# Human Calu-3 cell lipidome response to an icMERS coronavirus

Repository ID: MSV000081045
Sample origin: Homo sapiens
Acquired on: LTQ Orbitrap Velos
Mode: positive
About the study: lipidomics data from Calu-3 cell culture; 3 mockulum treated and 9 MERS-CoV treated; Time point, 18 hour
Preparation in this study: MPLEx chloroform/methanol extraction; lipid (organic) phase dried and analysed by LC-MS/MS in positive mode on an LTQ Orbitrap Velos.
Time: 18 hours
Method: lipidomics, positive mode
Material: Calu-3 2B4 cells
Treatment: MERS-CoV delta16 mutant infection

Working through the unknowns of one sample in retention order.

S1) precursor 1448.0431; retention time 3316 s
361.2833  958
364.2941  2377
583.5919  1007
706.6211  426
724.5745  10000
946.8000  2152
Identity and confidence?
The ion is C82H149N2O14P2+. Another ion of the same compound would help confirm this. Some main peaks are unassigned, so the spectrum may be mixed.

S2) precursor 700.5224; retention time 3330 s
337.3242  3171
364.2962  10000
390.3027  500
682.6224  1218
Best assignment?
The ion is C39H75NO7P+. Class: Glycerophospholipids. This scan alone may not settle the call. Confidence 0.97.
Peaks:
  m/z 364.2962 C19H43NO3P+

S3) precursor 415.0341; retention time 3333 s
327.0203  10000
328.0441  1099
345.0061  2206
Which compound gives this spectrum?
Likely inorganic or metal-containing ion. This scan alone may not settle the call. Confidence 0.78.

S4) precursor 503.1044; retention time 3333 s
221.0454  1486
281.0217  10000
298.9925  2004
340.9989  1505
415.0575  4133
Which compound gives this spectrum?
Likely siloxane background ion. This scan alone may not settle the call. Confidence 0.93.

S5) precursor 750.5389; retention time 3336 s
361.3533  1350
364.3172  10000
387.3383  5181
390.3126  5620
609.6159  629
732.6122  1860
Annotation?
Ion formula probably C43H77NO7P+. This scan alone may not settle the call. Some main peaks are unassigned, so the spectrum may be mixed.

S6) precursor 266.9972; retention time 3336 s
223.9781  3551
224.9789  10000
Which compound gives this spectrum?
Likely inorganic or metal-containing ion. This scan alone may not settle the call. Confidence 0.78.

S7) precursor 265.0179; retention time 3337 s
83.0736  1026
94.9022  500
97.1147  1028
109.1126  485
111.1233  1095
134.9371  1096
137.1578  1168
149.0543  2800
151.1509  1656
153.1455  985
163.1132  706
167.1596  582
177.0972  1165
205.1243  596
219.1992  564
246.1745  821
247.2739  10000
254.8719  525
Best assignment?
Likely inorganic or metal-containing ion. This scan alone may not settle the call. Confidence 0.78.

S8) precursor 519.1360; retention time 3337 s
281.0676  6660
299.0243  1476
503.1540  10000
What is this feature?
Likely siloxane background ion. This scan alone may not settle the call. Confidence 0.93.

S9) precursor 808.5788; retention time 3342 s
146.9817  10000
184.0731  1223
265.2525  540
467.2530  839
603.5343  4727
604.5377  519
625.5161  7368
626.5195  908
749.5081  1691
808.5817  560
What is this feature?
The ion is C44H84NNaO8P+. Class: Glycerophospholipids. Confidence 0.95.
Peaks:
  m/z 146.9817 C2H5NaO4P+
  m/z 265.2525 C18H33O+
  m/z 467.2530 C23H41NaO6P+
  m/z 749.5081 C41H75NaO8P+ (C3H9N lost)
  m/z 808.5817 C44H84NNaO8P+ precursor

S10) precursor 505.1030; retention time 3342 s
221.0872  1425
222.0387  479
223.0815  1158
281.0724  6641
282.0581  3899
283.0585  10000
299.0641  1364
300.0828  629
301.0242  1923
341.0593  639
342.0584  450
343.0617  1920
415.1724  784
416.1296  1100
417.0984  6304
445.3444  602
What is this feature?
Likely siloxane background ion. This scan alone may not settle the call. Confidence 0.93.

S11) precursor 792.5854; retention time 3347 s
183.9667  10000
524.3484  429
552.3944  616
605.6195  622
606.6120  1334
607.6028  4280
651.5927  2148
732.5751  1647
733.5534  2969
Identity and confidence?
Ion formula probably C46H83NO7P+. This scan alone may not settle the call.

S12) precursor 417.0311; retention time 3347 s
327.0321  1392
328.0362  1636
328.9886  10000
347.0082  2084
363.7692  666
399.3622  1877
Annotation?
Likely inorganic or metal-containing ion. This scan alone may not settle the call. Confidence 0.73.

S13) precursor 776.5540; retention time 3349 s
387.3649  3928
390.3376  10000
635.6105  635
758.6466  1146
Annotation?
Tentatively the lipid PE 40:5 (C45H80NO8P, [M+H-H2O]+). This scan alone may not settle the call. Confidence 0.67.
Peaks:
  m/z 390.3376 C25H44NO2+

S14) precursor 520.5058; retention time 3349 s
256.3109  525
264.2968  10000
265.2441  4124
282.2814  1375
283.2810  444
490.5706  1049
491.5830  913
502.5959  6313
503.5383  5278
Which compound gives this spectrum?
The ion is C34H66NO2+. This scan alone may not settle the call. Some main peaks are unassigned, so the spectrum may be mixed.

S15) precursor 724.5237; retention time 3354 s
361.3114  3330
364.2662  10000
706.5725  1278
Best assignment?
Ion formula probably C41H75NO7P+. This scan alone may not settle the call.
